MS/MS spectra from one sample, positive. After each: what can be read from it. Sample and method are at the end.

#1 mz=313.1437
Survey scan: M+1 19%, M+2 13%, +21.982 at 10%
strong (>30%): 91.0549 [C7H7+]
medium (5-30%): 149.0236 [C8H5O3+ (loss of C11H16O)] 80.9486 159.0208 57.0707 [C4H9+] 215.0836
weak (<5%): 275.1405 191.0708 97.0072 209.0813 59.0500 82.9456 83.0497
Annotation?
[M+H]+ of C19H20O4; probably Benzyl butyl phthalate, CCCCOC(=O)c1ccccc1C(=O)OCc1ccccc1 or a near isomer. Class: Benzene and substituted derivatives. Confidence 0.82. RT 1.3 min. CE 27.5.
Chance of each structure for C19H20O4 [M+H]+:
- 0.82 Benzyl butyl phthalate, CCCCOC(=O)c1ccccc1C(=O)OCc1ccccc1
- 0.18 not listed

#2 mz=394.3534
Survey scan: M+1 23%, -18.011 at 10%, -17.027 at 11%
strong (>30%): 195.1231 [C8H19O5+ (loss of C13H29N)] 89.0603 80.9485 133.0862 82.9456
medium (5-30%): 97.0085 112.8969 327.8958 107.0706 [C4H11O3+] 97.0058 177.1123 378.3364 91.9464 247.1570
What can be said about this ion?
Ion C21H48NO5+, likely [M+NH4]+ of C21H44O5; structure open. Confidence 0.90. RT 1.4 min. CE 27.5.
Chance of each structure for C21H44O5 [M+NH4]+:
- 0.23 2-[2-[2-(2-tridecoxyethoxy)ethoxy]ethoxy]ethanol, CCCCCCCCCCCCCOCCOCCOCCOCCO
- 0.04 CCCCCCCCCCCC(C)OCCOCCOCCOCCO (in silico)
- 0.73 not listed

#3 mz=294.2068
strong (>30%): 259.1697 [C17H23O2+ (loss of H2O + NH3)] 157.0498 101.0603 [C5H9O2+ (loss of C12H19NO)] 80.9486 221.1176 [C13H17O3+ (loss of C4H11N)] 97.0070
medium (5-30%): 231.1752 [C16H23O+ (loss of CH5NO2)] 203.1072 165.0552 [C9H9O3+ (loss of C8H19N)] 87.0447 [C4H7O2+] 219.1743 [C15H23O+ (loss of C2H5NO2)] 161.0966 [C11H13O+ (loss of C6H15NO2)] 82.9456 171.1386 [C10H19O2+ (loss of C7H9NO)]
What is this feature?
Ion C17H28NO3+, likely [M+NH4]+ of C17H24O3; structure open. Confidence 0.89. The spectrum may be mixed. RT 1.3 min. CE 27.5.
Chance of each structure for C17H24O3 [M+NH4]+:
- 0.15 5-(4-tert-butylphenyl)-3,3-dimethyl-5-oxopentanoic acid, CC(C)(CC(=O)O)CC(=O)c1ccc(C(C)(C)C)cc1
- 0.09 3,5-Di-tert-butyl-4-hydroxycinnamic acid, (E)-, CC(C)(C)c1cc(C=CC(=O)O)cc(C(C)(C)C)c1O
- 0.76 not listed

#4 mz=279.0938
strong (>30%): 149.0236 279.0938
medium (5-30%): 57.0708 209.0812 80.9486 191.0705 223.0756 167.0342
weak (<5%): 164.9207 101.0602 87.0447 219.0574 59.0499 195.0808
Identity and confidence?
Ion formula probably C18H16OP+. Some main peaks are unassigned, so the spectrum may be mixed. The spectrum may be mixed. RT 1.3 min. CE 27.5.

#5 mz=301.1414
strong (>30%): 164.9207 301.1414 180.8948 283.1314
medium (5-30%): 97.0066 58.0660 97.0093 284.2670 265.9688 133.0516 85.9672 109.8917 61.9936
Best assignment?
The ion is C16H22NaO4+. This ion alone may not settle the call. Some main peaks are unassigned, so the spectrum may be mixed. The spectrum may be mixed. RT 1.4 min. CE 27.5.

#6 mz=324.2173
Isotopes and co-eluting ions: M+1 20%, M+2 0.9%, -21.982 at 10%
strong (>30%): 80.9486 219.1751 [C15H23O+ (loss of C3H7NO3)] 149.0237 [C8H5O3+ (loss of C10H25NO)] 59.0501 [C3H7O+] 82.9455 57.0708 [C4H9+] 101.0603 [C5H9O2+]
medium (5-30%): 97.0084 87.0448 [C4H7O2+] 106.0868 89.0605 115.0757 [C6H11O2+] 221.1179 [C13H17O3+ (loss of C5H13NO)] 222.1210
Identity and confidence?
Ion formula probably C18H30NO4+. Confidence 0.59. RT 1.3 min. CE 27.5.

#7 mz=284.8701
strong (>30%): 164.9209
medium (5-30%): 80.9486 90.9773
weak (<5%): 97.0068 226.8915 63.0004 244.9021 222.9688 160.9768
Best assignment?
Reads as inorganic or metal-containing ion. Confidence 0.80. The spectrum may be mixed. RT 1.5 min. CE 27.5.

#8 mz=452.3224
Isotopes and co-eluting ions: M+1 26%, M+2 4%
strong (>30%): 163.1332 [C8H19O3+ from *OCCOCCOCCCC] 89.0603 [C4H9O2+] 145.1226 [C8H17O2+ from *CCOCCOCCCC] 155.0705 [C8H11O3+] 217.1077 [C10H17O5+]
medium (5-30%): 317.1972 80.9486 255.1596 133.0863 [C6H13O3+] 173.0815 [C8H13O4+] 157.0863 [C8H13O3+] 57.0708 [C4H9+ from *CCCC] 149.1175 [C7H17O3+] 239.1490 [C10H23O6+]
Best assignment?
Likely Bis[2-(2-butoxyethoxy)ethyl] hexandioate, CCCCOCCOCCOC(=O)CCCCC(=O)OCCOCCOCCCC (C22H42O8, [M+NH4]+). Confidence 0.71. RT 1.5 min. CE 27.5.
Chance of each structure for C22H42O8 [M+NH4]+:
- 0.71 Bis[2-(2-butoxyethoxy)ethyl] hexandioate, CCCCOCCOCCOC(=O)CCCCC(=O)OCCOCCOCCCC
- 0.29 not listed

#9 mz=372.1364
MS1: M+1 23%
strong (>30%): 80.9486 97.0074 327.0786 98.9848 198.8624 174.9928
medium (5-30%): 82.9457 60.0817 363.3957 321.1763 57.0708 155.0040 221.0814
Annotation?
Neutral losses: C2H7N to 327.0786. Low-mass fragments fit 60.0817 C3H10N+, 57.0708 C4H9+. RT 1.3 min. CE 27.5.

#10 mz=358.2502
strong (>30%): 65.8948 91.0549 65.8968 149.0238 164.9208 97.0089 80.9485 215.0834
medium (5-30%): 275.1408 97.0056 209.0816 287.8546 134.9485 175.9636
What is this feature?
Ion formula probably C19H34NO5+. The selected precursor is its M+2 isotope peak. The spectrum may be mixed. RT 1.4 min. CE 27.5.

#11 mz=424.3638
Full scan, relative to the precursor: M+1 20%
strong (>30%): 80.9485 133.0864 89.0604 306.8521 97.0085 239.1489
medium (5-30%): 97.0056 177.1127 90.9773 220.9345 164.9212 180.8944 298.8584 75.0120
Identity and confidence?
The ion is C22H50NO6+. Some main peaks are unassigned, so the spectrum may be mixed. RT 1.4 min. CE 27.5.

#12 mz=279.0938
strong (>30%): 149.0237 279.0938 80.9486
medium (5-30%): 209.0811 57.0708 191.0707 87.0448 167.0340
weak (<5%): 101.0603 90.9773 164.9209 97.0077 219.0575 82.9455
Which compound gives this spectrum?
Ion formula probably C18H16OP+. Some main peaks are unassigned, so the spectrum may be mixed. The spectrum may be mixed. RT 1.5 min. CE 27.5.

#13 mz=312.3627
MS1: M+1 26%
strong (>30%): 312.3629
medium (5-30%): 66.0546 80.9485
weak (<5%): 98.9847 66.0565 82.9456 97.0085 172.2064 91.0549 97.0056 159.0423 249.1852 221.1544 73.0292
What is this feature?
Low-mass fragments fit 172.2064 C11H26N+, 91.0549 C7H7+, 73.0292 C3H5O2+. Commonly read as 91.0549 (benzyl or tropylium), though other structures fit. RT 1.5 min. CE 27.5.

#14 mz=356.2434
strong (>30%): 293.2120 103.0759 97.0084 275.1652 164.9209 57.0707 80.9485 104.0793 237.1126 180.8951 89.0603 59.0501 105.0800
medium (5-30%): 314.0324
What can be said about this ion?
The ion is C19H34NO5+. The spectrum may be mixed. RT 1.3 min. CE 27.5.

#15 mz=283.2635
strong (>30%): 164.9209 283.2637 [C18H35O2+ precursor] 95.0861 [C7H11+ (loss of C11H24O2)]
medium (5-30%): 89.0604 81.0706 [C6H9+] 83.0862 [C6H11+] 195.1383 109.1016 [C8H13+ (loss of C10H22O2)] 69.0707 [C5H9+] 133.0862 224.8765 57.0707 [C4H9+] 135.1174 [C10H15+ (loss of C8H20O2)] 97.0062
Annotation?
Ion C18H35O2+, likely [M+H]+ of C18H34O2; structure open. Confidence 0.89. The spectrum may be mixed. RT 1.4 min. CE 27.5.

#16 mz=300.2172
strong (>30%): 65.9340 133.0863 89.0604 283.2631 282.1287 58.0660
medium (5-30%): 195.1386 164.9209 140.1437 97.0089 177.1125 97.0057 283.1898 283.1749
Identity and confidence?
The ion is C16H30NO4+. Some main peaks are unassigned, so the spectrum may be mixed. The spectrum may be mixed. RT 1.4 min. CE 27.5.

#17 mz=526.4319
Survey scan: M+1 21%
strong (>30%): 89.0604 133.0863
medium (5-30%): 97.0072 177.1126 80.9485 327.2014 [C14H31O8+ (loss of C13H29N)] 164.9207 222.8789 512.3846 150.0734 336.1018 103.9542 50.0365 107.8689
Annotation?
Ion C27H60NO8+, likely [M+NH4]+ of C27H56O8; structure open. A better scan would help confirm this. Confidence 0.80. RT 1.5 min. CE 27.5.
Chance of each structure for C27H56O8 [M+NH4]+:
- 0.32 CCCCCCCCCCCCCOCCOCCOCCOCCOCCOCCOCCO
- 0.05 CC(C)CCCCCCCCCCOCCOCCOCCOCCOCCOCCOCCO
- 0.63 not listed

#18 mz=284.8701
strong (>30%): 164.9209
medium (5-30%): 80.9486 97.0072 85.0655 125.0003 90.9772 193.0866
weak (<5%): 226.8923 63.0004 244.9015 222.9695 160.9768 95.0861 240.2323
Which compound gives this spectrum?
Reads as inorganic or metal-containing ion. Confidence 0.80. The spectrum may be mixed. RT 1.3 min. CE 27.5.

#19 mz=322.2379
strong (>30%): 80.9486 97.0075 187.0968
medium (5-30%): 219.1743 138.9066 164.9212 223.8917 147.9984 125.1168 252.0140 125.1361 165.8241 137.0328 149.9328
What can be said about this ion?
Ion formula probably C19H32NO3+. A better scan would help confirm this. Some main peaks are unassigned, so the spectrum may be mixed. The spectrum may be mixed. RT 1.3 min. CE 27.5.

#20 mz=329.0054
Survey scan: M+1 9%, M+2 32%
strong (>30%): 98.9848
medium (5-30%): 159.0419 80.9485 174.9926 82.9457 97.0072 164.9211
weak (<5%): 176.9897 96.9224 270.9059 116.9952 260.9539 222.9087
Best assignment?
Ion formula probably C9H19Cl3O4P+. The selected precursor is its M+2 isotope peak. RT 1.4 min. CE 27.5.

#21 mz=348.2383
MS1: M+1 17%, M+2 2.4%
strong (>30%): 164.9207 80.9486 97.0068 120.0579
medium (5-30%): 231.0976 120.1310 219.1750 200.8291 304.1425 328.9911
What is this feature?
Ion formula probably C17H34NO6+. The call may need more than this one scan. Some main peaks are unassigned, so the spectrum may be mixed. RT 1.4 min. CE 27.5.

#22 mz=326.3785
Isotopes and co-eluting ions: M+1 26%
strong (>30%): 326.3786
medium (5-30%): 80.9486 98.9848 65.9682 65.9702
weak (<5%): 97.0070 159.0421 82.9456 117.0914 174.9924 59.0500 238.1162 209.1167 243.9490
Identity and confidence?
Low-mass fragments fit 117.0914 C6H13O2+, 59.0500 C3H7O+. RT 1.3 min. CE 27.5.

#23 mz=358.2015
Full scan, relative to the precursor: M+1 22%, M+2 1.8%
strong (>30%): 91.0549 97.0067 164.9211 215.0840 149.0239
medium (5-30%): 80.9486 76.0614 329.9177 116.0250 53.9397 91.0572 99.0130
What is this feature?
Ion formula probably C21H28NO4+. A better scan would help confirm this. Some main peaks are unassigned, so the spectrum may be mixed. RT 1.5 min. CE 27.5.

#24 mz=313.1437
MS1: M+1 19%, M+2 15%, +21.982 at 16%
strong (>30%): 91.0549 [C7H7+]
medium (5-30%): 149.0237 [C8H5O3+ (loss of C11H16O)] 80.9486 209.0810 [C11H13O4+ (loss of C8H8)] 215.0831 159.0210
weak (<5%): 170.1544 57.0707 [C4H9+] 191.0708 275.1414 270.0996 97.0088 97.0057 187.1811
Which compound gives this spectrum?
[M+H]+ of C19H20O4; a weak lead is Benzyl butyl phthalate, CCCCOC(=O)c1ccccc1C(=O)OCc1ccccc1 or something close to it. A better scan would help confirm this. Confidence 0.56. RT 1.5 min. CE 27.5.
Chance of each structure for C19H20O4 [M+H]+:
- 0.24 Benzyl butyl phthalate, CCCCOC(=O)c1ccccc1C(=O)OCc1ccccc1
- 0.76 not listed

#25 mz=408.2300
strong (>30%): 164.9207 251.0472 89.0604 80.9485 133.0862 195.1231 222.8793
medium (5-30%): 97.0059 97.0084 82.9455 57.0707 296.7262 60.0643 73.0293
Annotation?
Low-mass fragments fit 89.0604 C4H9O2+, 73.0293 C3H5O2+, 57.0707 C4H9+. Commonly read as 89.0604 (polyethylene glycol unit), though other structures fit. The spectrum may be mixed. RT 1.4 min. CE 27.5.

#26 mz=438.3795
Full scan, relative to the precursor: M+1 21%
strong (>30%): 89.0604 133.0864 239.1499 [C10H23O6+ (loss of C13H29N)] 97.0076
medium (5-30%): 80.9486 82.9456 151.0969 [C6H15O4+] 344.6948 322.8265 307.8507 151.8745 111.0926 201.8488 59.0469
What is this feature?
Ion C23H52NO6+, likely [M+NH4]+ of C23H48O6; structure open. Confidence 0.88. RT 1.4 min. CE 27.5.
Chance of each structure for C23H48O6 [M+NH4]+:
- 0.30 2-[2-[2-[2-(2-tridecoxyethoxy)ethoxy]ethoxy]ethoxy]ethanol, CCCCCCCCCCCCCOCCOCCOCCOCCOCCO
- 0.05 CCCCCCCCCCCC(C)OCCOCCOCCOCCOCCO (in silico)
- 0.65 not listed

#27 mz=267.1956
strong (>30%): 211.1332 [C12H19O3+ (loss of C4H8)] 98.9848 165.0912 [C10H13O2+ (loss of C6H14O)]
medium (5-30%): 137.0963 [C9H13O+ (loss of C7H14O2)] 183.1021 [C10H15O3+ (loss of C6H12)] 159.0419 80.9486 57.0707 [C4H9+] 267.1957 [C16H27O3+ precursor] 82.9456 239.1648 [C14H23O3+ (loss of C2H4)] 97.0068 249.1852 [C16H25O2+ (loss of H2O)]
weak (<5%): 147.1171 [C11H15+ (loss of C5H12O3)]
Annotation?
Ion C16H27O3+, likely [M+H]+ of C16H26O3; structure open. Confidence 0.83. The spectrum may be mixed. RT 1.5 min. CE 27.5.

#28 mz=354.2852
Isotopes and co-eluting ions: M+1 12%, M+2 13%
strong (>30%): 103.0759 [C5H11O2+]
medium (5-30%): 59.0500 [C3H7O+] 87.0447 [C4H7O2+] 80.9486
weak (<5%): 97.0084 180.8947 101.0966 101.0602 119.0706 82.9456 164.9206 57.0707 163.1331
Which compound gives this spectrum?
Tentatively CCCCOCCOCCOCOCCOCCOCCCC (C17H36O6, [M+NH4]+). Confidence 0.59. RT 1.5 min. CE 27.5.
Chance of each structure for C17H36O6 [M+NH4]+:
- 0.59 CCCCOCCOCCOCOCCOCCOCCCC
- 0.41 not listed

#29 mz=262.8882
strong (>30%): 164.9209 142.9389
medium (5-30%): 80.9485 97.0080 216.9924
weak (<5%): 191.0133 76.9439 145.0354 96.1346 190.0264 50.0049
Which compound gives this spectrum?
Reads as inorganic or metal-containing ion. Confidence 0.80. The spectrum may be mixed. RT 1.4 min. CE 27.5.

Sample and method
Sample origin: Homo sapiens
MS platform: Thermo Q Exactive Orbitrap
Preparation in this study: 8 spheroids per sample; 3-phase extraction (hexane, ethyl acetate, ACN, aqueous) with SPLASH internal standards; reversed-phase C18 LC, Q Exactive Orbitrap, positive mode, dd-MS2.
Extract: hexane phase
Material: Adipocyte spheroids
Treatment: adipogenic differentiation cocktail
Method: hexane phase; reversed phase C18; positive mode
Strain: TERT-hWA
Time: day 12
Title: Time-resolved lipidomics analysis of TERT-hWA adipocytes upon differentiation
